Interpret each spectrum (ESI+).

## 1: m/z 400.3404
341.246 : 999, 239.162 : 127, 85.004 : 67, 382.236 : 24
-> Best ion formula, uncertain: C23H46NO4+. Some main peaks are unassigned, so the spectrum may be mixed. Eluted at 16.8 min.

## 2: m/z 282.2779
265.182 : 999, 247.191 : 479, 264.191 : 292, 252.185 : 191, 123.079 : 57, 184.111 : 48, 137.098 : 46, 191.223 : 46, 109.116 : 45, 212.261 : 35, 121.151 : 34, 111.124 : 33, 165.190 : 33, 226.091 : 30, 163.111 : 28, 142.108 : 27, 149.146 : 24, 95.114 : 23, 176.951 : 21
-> Best ion formula, uncertain: C18H36NO+. Some main peaks are unassigned, so the spectrum may be mixed. Eluted at 17.2 min.

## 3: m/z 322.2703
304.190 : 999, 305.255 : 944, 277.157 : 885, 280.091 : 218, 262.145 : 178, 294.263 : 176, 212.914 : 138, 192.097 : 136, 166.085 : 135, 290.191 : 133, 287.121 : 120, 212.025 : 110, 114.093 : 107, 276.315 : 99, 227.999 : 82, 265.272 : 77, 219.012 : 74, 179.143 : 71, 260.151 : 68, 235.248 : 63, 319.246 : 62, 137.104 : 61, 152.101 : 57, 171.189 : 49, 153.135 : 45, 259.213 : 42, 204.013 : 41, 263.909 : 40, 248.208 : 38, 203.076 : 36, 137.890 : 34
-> Ion formula C18H37NNaO2+; adduct and structure open. Another ion of the same compound would help confirm this. Eluted at 17.4 min.

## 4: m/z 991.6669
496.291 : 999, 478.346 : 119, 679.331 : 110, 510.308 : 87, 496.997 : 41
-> A weak lead: LPC 16:0, C24H50NO7P, [2M+H]+. Another ion of the same compound would help confirm this. Eluted at 17.3 min.
Peak assignments: m/z 679.331 C27H57N2O13P2+ | m/z 496.291 C26H42NO8+ | m/z 478.346 C35H44N+

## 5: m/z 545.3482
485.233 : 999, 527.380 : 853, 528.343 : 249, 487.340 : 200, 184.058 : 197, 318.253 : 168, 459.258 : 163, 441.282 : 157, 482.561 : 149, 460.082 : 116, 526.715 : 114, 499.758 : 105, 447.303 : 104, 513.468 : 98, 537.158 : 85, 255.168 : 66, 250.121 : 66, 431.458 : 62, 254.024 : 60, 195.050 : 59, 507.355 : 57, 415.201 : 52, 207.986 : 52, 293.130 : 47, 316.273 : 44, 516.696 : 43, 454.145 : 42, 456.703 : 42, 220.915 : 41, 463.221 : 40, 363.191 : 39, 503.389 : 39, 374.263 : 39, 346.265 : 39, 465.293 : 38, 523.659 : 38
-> Best ion formula, uncertain: C31H50N2O4P+. Another ion of the same compound would help confirm this. Some main peaks are unassigned, so the spectrum may be mixed. Eluted at 16.6 min.

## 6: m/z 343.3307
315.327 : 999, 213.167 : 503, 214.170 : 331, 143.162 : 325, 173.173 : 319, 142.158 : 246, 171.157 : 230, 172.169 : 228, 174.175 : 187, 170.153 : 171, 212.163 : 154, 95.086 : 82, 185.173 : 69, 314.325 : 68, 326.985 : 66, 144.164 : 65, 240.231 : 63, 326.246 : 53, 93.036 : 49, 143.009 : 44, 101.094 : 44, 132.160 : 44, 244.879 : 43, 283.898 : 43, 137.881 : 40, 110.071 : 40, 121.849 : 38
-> Best ion formula, uncertain: C20H43N2O2+. A better scan would help confirm this. Some main peaks are unassigned, so the spectrum may be mixed. Eluted at 16.9 min.

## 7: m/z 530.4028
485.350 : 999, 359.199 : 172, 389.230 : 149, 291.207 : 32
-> Best ion formula, uncertain: C29H56NO7+. A better scan would help confirm this. Eluted at 16.3 min.

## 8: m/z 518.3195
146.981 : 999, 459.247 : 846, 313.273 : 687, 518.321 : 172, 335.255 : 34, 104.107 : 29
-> A weak lead: LPC 16:0, C24H50NO7P, [M+Na]+. Eluted at 16.8 min.
Peak assignments: m/z 518.321 C24H50NNaO7P+ precursor | m/z 459.247 C21H41NaO7P+ loss of C3H9N | m/z 313.273 C19H37O3+ | m/z 146.981 C2H5NaO4P+

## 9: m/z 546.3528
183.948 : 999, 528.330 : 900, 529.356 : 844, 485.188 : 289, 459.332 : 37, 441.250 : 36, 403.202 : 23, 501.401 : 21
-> Ion formula C28H53NO7P+; adduct and structure open. A better scan would help confirm this. Some main peaks are unassigned, so the spectrum may be mixed. Eluted at 16.5 min.

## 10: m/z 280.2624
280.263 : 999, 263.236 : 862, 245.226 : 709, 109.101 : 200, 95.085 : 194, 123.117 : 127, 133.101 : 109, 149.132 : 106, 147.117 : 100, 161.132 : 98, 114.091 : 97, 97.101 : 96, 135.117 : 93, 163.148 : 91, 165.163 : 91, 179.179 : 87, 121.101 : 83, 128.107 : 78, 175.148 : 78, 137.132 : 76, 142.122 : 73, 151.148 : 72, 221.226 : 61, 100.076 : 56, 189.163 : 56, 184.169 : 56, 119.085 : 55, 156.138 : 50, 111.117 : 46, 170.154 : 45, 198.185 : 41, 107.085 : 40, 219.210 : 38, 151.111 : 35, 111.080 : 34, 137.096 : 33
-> Likely formula C18H33NO ([M+H]+, ion C18H34NO+). Likely class: Fatty Acyls. Eluted at 16.2 min.
Peak assignments: m/z 280.263 C18H34NO+ precursor | m/z 263.236 C18H31O+ loss of NH3 | m/z 245.226 C18H29+ loss of H2O + NH3 | m/z 221.226 C16H29+ loss of C2H5NO | m/z 219.210 C16H27+ loss of C2H7NO | m/z 198.185 C12H24NO+ loss of C6H10 | m/z 184.169 C11H22NO+ loss of C7H12 | m/z 179.179 C13H23+ loss of C5H11NO | m/z 170.154 C10H20NO+ loss of C8H14 | m/z 165.163 C12H21+ loss of C6H13NO | m/z 163.148 C12H19+ loss of C6H15NO | m/z 156.138 C9H18NO+ loss of C9H16 | m/z 151.148 C11H19+ loss of C7H15NO | m/z 151.111 C10H15O+ loss of C8H19N | m/z 149.132 C11H17+ loss of C7H17NO | m/z 147.117 C11H15+ loss of C7H19NO | m/z 142.122 C8H16NO+ loss of C10H18 | m/z 137.132 C10H17+ loss of C8H17NO | m/z 135.117 C10H15+ loss of C8H19NO | m/z 133.101 C10H13+ loss of C8H21NO | m/z 128.107 C7H14NO+ loss of C11H20 | m/z 123.117 C9H15+ loss of C9H19NO | m/z 121.101 C9H13+ loss of C9H21NO | m/z 119.085 C9H11+ loss of C9H23NO | m/z 114.091 C6H12NO+ loss of C12H22 | m/z 111.117 C8H15+ loss of C10H19NO | m/z 109.101 C8H13+ loss of C10H21NO | m/z 107.085 C8H11+ loss of C10H23NO | m/z 100.076 C5H10NO+ loss of C13H24 | m/z 97.101 C7H13+ loss of C11H21NO | m/z 95.085 C7H11+ loss of C11H23NO

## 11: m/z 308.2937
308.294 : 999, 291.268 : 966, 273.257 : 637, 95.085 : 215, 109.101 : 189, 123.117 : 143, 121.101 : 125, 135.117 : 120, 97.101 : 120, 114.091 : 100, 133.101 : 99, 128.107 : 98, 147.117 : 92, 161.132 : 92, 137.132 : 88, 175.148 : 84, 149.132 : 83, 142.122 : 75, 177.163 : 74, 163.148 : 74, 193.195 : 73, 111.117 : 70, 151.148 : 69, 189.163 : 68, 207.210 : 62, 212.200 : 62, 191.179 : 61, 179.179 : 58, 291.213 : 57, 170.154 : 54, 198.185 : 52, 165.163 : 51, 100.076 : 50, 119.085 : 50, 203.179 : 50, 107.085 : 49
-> Likely the lipid FA 20:2 amide (C20H37NO, [M+H]+). Eluted at 16.1 min.
Peak assignments: m/z 308.294 C20H38NO+ precursor | m/z 291.268 C20H35O+ loss of NH3 | m/z 273.257 C20H33+ loss of H2O + NH3 | m/z 212.200 C13H26NO+ loss of C7H12 | m/z 207.210 C15H27+ loss of C5H11NO | m/z 198.185 C12H24NO+ loss of C8H14 | m/z 193.195 C14H25+ loss of C6H13NO | m/z 191.179 C14H23+ loss of C6H15NO | m/z 179.179 C13H23+ loss of C7H15NO | m/z 177.163 C13H21+ loss of C7H17NO | m/z 170.154 C10H20NO+ loss of C10H18 | m/z 165.163 C12H21+ loss of C8H17NO | m/z 163.148 C12H19+ loss of C8H19NO | m/z 161.132 C12H17+ loss of C8H21NO | m/z 151.148 C11H19+ loss of C9H19NO | m/z 149.132 C11H17+ loss of C9H21NO | m/z 147.117 C11H15+ loss of C9H23NO | m/z 142.122 C8H16NO+ loss of C12H22 | m/z 137.132 C10H17+ loss of C10H21NO | m/z 135.117 C10H15+ loss of C10H23NO | m/z 133.101 C10H13+ loss of C10H25NO | m/z 128.107 C7H14NO+ loss of C13H24 | m/z 123.117 C9H15+ loss of C11H23NO | m/z 121.101 C9H13+ loss of C11H25NO | m/z 119.085 C9H11+ loss of C11H27NO | m/z 114.091 C6H12NO+ loss of C14H26 | m/z 111.117 C8H15+ loss of C12H23NO | m/z 109.101 C8H13+ loss of C12H25NO | m/z 107.085 C8H11+ | m/z 100.076 C5H10NO+ | m/z 97.101 C7H13+ | m/z 95.085 C7H11+

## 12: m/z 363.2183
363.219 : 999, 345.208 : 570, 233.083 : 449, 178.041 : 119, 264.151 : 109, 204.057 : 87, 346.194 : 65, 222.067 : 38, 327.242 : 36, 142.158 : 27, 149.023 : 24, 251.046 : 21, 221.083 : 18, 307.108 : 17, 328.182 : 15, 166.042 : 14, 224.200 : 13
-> Likely formula C21H31ClN2O ([M+H]+, ion C21H32ClN2O+). Eluted at 17.0 min.
Peak assignments: m/z 363.219 C21H32ClN2O+ precursor | m/z 346.194 C21H29ClNO+ loss of NH3 | m/z 345.208 C21H30ClN2+ loss of H2O | m/z 327.242 C21H31N2O+ loss of HCl | m/z 264.151 C16H23ClN+ loss of C5H9NO | m/z 233.083 C13H14ClN2+ loss of C8H18O | m/z 222.067 C12H13ClNO+ loss of C9H19N | m/z 204.057 C12H11ClN+ loss of C9H21NO | m/z 178.041 C10H9ClN+ loss of C11H23NO | m/z 142.158 C9H20N+

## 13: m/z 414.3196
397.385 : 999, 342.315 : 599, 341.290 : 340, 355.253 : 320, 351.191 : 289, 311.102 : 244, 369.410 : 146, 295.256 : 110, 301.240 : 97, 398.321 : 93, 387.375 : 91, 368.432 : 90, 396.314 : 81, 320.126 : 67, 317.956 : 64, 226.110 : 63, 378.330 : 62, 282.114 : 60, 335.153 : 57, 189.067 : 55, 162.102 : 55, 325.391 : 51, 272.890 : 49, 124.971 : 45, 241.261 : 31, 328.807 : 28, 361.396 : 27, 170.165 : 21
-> Ion formula C23H44NO5+; adduct and structure open. A better scan would help confirm this. Some main peaks are unassigned, so the spectrum may be mixed. Eluted at 17.0 min.

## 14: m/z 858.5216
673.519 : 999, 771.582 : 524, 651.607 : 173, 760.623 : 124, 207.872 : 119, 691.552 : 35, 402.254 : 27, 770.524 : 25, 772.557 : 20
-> A weak lead: PS 40:6, C46H78NO10P, [M+Na]+. A better scan would help confirm this. Eluted at 16.8 min.

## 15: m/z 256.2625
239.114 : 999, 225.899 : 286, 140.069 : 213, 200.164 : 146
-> Best ion formula, uncertain: C16H34NO+. Some main peaks are unassigned, so the spectrum may be mixed. Eluted at 16.2 min.

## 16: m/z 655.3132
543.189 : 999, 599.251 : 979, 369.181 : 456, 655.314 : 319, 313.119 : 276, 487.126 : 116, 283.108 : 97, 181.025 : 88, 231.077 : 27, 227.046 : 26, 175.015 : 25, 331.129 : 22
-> Neutral losses: C4H8 to 599.251. Candidate ion formulas, none certain: C40H44N2NaO5+ (score 0.19, explains 100%). Eluted at 16.9 min.

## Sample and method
Species: Mus musculus
Mass spectrometer: LTQ Orbitrap Velos
Preparation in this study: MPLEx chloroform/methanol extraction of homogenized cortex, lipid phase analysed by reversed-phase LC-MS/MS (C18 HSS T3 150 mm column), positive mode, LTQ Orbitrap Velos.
Time: 4 days
Strain: C57BL/6J
Method: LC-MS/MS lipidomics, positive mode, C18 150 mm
Extract: MPLEx chloroform/methanol, lipid phase
Material: brain cortex
Treatment: wild-type West Nile virus
Title: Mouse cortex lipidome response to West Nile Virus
